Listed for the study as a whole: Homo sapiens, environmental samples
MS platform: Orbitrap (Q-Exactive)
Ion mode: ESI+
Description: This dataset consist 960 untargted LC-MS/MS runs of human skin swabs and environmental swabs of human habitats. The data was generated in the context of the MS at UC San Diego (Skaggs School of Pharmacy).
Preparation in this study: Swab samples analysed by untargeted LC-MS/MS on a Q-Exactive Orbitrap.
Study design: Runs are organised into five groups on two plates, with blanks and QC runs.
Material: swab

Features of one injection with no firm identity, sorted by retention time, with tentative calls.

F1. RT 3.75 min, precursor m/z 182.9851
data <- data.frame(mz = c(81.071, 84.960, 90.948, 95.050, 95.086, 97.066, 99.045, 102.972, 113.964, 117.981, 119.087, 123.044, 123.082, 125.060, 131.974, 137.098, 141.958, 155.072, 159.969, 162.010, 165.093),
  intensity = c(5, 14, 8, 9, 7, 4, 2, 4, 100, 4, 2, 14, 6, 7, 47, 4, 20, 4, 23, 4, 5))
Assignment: Likely iron adduct ion: FeC5H7N2O2+.

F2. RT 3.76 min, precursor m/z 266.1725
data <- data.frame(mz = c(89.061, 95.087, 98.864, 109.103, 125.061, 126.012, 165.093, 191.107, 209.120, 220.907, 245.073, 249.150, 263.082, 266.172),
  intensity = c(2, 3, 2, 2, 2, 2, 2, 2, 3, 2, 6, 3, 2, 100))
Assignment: Best ion formula, uncertain: C13H25NNaO3+. Another ion of the same compound would help confirm this.

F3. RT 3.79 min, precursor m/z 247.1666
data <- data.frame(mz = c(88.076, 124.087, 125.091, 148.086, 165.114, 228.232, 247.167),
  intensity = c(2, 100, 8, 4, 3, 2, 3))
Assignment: Best ion formula, uncertain: C12H19N6+.
